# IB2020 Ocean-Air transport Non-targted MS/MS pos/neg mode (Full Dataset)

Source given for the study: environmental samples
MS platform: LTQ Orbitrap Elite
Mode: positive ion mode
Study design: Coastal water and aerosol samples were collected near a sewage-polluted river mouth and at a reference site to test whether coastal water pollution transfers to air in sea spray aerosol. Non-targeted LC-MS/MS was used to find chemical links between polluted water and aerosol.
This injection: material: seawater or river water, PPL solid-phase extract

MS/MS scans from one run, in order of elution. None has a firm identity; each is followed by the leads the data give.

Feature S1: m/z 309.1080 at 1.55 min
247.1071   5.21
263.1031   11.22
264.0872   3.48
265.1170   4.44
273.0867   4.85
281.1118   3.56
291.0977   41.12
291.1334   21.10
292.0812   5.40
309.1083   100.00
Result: Ion formula C14H17N2O6+; adduct and structure open.

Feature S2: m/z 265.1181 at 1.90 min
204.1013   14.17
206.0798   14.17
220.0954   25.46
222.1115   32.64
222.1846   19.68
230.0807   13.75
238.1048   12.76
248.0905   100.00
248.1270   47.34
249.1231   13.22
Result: Tentative composition C13H17N2O4+. (p = 0.90).
Fragment ions: 204.1013 C12H14NO2+; 206.0798 C11H12NO3+; 220.0954 C12H14NO3+; 222.1115 C12H16NO3+; 230.0807 C13H12NO3+; 248.0905 C13H14NO4+

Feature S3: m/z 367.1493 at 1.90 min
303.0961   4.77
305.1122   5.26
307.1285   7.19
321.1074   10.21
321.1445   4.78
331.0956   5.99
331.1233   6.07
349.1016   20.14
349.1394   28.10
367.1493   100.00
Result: Tentative composition C17H23N2O7+. This spectrum alone may not be enough to confirm it. (p = 0.58).
Possible structures for C17H22N2O7 [M+H]+ (probability): Tryptophan 2-C-mannoside, NC(Cc1c(C2OC(CO)C(O)C(O)C2O)[nH]c2ccccc12)C(=O)O: 32%; O=C(O)C1Cc2c([nH]c3ccccc23)C(C(O)C(O)C(O)C(O)CO)N1: 5%; 1-beta-D-Glucopyranosyl-L-tryptophan, NC(Cc1cn(C2OC(CO)C(O)C(O)C2O)c2ccccc12)C(=O)O: 3%; other: 60%
Fragment ions: 303.0961 C15H15N2O5+; 305.1122 C15H17N2O5+; 307.1285 C15H19N2O5+; 321.1074 C15H17N2O6+; 349.1394 C17H21N2O6+; 367.1493 C17H23N2O7+ precursor

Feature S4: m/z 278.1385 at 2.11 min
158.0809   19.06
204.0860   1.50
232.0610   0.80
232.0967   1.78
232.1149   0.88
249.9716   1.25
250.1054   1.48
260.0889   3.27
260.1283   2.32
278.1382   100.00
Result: Tentative composition C15H20NO4+. (p = 0.85).
Fragment ions: 158.0809 C7H12NO3+; 232.0967 C13H14NO3+; 278.1382 C15H20NO4+ precursor

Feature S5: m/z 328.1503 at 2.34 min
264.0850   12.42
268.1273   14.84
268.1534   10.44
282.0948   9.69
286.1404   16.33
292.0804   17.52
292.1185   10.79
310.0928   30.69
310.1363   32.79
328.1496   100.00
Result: Neutral losses: C2H4O2 to 268.1273.

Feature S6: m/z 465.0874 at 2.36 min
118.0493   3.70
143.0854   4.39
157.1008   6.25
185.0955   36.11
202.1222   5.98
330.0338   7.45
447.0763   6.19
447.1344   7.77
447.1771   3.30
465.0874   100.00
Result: Candidate ion formulas, none certain: C18H17N4O11+ (61% of fragment height). Neutral losses: H2O to 447.0763. Low-mass fragments fit 157.1008 C12H13+, 143.0854 C11H11+, 118.0493 C4H8NO3+.

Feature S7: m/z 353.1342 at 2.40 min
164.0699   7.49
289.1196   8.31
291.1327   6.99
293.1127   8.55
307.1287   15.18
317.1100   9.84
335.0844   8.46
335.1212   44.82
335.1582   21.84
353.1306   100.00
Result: Neutral losses: CH2O2 to 307.1287, C2H4O2 to 293.1127.

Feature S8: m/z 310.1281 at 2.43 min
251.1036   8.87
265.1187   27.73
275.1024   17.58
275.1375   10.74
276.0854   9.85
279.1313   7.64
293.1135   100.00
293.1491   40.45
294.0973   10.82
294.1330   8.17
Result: Tentative composition C15H20NO6+. This scan alone may not settle the call. Much of the strong signal is not assigned to this ion.

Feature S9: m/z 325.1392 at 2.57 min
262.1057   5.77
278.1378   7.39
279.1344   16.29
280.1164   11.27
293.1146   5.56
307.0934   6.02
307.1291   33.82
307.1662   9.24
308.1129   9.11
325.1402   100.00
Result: Neutral losses: NH3 to 308.1129, CH3NO to 280.1164.

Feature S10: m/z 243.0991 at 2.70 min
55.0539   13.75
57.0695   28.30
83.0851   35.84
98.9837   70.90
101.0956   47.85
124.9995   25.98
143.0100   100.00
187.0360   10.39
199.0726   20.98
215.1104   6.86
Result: Tentatively 2-butoxyethyl 2-hydroxyethyl hydrogen phosphate, CCCCOCCOP(=O)(O)OCCO (C8H19O6P, [M+H]+). (p = 0.68).
Possible structures for C8H19O6P [M+H]+ (probability): 2-butoxyethyl 2-hydroxyethyl hydrogen phosphate, CCCCOCCOP(=O)(O)OCCO: 68%; 2-(2-butoxyethoxy)ethyl dihydrogen phosphate, CCCCOCCOCCOP(=O)(O)O: 5%; other: 27%
Fragment ions: 55.0539 C4H7+; 57.0695 C4H9+; 83.0851 C6H11+; 98.9837 H4O4P+; 101.0956 C6H13O+; 124.9995 C2H6O4P+; 143.0100 C2H8O5P+; 187.0360 C4H12O6P+; 199.0726 C6H16O5P+

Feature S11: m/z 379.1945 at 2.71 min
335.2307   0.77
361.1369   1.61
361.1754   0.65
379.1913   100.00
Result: Ion formula C15H32NaO9+; adduct and structure open. This ion alone may not settle the call.

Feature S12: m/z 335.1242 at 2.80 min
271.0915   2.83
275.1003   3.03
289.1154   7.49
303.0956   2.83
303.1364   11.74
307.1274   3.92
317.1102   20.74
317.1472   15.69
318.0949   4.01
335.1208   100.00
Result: Neutral losses: CO to 307.1274.

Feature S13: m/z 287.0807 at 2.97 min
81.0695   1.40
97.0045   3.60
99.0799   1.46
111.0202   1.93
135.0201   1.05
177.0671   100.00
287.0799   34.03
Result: Likely CCC1(COP(C)(=O)OC)COP(C)(=O)OC1 (C9H20O6P2, [M+H]+). Class: Organooxygen compounds. (p = 0.77).
Possible structures for C9H20O6P2 [M+H]+ (probability): CCC1(COP(C)(=O)OC)COP(C)(=O)OC1: 77%; other: 23%
Fragment ions: 177.0671 C7H14O3P+ (piece *CC1(CC)COP(C)(=O)OC1); 287.0799 C9H21O6P2+ precursor

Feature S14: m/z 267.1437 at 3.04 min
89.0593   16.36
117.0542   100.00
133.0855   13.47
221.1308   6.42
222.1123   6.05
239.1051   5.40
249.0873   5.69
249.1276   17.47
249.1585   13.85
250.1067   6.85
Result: Candidate ion formulas, none certain: C11H23O7+ (36% of fragment height). Low-mass fragments fit 133.0855 C6H13O3+, 117.0542 C5H9O3+, 89.0593 C4H9O2+. Often a marker: 89.0593 (polyethylene glycol unit); isomers are possible.

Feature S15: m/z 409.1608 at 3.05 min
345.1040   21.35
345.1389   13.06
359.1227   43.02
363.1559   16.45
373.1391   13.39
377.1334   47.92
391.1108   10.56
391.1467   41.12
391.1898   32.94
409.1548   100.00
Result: Neutral losses: CH4O to 377.1334, 2 H2O to 373.1391.

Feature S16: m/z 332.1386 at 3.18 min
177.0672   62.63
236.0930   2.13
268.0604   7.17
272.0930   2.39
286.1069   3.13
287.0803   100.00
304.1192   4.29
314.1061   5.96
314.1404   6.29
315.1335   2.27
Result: Neutral losses: C2H7N to 287.0803.

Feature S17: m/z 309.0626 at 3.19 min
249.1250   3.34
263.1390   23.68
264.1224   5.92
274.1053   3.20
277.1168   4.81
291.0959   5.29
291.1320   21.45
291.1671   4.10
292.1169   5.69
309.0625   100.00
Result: Tentative composition C9H20NaO6P2+. This ion alone may not settle the call.

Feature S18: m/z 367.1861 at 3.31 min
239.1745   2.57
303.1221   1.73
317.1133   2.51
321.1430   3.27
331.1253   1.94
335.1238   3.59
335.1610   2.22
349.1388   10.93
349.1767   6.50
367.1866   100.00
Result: Tentative composition C21H28NaO4+.

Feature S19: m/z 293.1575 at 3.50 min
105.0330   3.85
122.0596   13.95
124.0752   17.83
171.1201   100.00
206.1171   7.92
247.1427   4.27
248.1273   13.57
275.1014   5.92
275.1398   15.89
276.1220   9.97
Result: Low-mass fragments fit 124.0752 C7H10NO+, 122.0596 C7H8NO+.

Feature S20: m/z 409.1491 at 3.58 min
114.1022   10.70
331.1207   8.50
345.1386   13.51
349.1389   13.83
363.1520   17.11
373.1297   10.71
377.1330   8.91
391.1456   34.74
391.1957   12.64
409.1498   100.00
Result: Tentative composition C20H25O9+.

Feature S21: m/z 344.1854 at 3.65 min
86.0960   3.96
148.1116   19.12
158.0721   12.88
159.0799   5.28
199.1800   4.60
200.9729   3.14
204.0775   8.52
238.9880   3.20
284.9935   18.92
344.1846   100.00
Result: Low-mass fragments fit 148.1116 C10H14N+, 86.0960 C5H12N+. Often a marker: 86.0960 (leucine or isoleucine immonium); isomers are possible.

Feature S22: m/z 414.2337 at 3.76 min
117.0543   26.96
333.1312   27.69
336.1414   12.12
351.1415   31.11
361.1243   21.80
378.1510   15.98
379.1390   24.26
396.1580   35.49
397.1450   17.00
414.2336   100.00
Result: Ion formula C17H36NO10+; adduct and structure open. This scan alone may not settle the call.

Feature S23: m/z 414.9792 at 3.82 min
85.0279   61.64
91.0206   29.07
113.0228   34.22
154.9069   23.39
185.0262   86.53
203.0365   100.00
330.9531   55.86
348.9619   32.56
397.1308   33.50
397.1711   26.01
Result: Low-mass fragments fit 113.0228 C5H5O3+, 85.0279 C4H5O2+.

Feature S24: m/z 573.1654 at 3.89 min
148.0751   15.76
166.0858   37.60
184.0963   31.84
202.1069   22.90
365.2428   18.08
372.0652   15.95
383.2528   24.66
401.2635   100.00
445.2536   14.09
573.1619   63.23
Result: Low-mass fragments fit 166.0858 C9H12NO2+.

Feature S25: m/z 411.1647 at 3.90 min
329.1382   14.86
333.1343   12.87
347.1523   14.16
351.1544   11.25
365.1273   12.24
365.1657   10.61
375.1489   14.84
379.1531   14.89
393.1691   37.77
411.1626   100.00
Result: Tentative composition C20H27O9+.

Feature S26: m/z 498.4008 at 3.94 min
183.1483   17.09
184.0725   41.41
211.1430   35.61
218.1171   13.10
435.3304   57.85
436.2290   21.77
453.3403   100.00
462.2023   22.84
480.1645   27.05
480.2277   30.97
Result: Neutral losses: C2H7N to 453.3403.

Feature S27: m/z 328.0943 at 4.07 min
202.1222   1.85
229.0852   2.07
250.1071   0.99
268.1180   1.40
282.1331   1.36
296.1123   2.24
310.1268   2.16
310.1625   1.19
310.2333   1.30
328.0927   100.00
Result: Tentative composition C16H19KNO4+. This ion alone may not settle the call.

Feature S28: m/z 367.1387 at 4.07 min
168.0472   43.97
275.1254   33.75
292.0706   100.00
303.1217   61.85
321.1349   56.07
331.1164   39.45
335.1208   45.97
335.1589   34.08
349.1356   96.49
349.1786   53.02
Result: Neutral losses: 2 H2O to 331.1164, CH2O2 + H2O to 303.1217.

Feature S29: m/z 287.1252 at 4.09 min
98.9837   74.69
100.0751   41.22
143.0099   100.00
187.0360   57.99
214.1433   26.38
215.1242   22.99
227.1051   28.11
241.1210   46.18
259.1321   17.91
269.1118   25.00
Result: Low-mass fragments fit 100.0751 C5H10NO+.

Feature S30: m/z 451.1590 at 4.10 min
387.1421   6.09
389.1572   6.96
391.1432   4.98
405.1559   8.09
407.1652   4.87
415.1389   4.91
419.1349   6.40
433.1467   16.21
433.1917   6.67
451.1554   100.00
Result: Neutral losses: H2O to 433.1467, CH2O2 + H2O to 387.1421.

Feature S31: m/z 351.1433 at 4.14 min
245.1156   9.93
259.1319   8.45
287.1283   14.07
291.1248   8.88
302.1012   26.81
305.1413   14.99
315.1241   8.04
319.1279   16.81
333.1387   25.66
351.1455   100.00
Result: Not annotated.

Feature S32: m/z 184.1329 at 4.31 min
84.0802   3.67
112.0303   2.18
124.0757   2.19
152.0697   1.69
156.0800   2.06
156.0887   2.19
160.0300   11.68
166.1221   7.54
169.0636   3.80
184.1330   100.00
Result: C10H18NO2+; most likely C10H17NO2 as [M+H]+. No structure assigned.

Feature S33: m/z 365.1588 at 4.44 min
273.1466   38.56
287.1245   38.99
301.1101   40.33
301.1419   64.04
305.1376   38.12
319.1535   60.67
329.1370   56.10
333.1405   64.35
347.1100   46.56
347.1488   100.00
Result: Neutral losses: 2 H2O to 329.1370, CH2O2 to 319.1535, C2H4O2 to 305.1376, CH2O2 + H2O to 301.1419.

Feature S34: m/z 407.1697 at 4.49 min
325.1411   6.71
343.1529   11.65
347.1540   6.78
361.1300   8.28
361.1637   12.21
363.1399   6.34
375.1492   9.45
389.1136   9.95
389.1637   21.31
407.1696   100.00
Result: Tentative composition C21H27O8+. This scan alone may not settle the call.
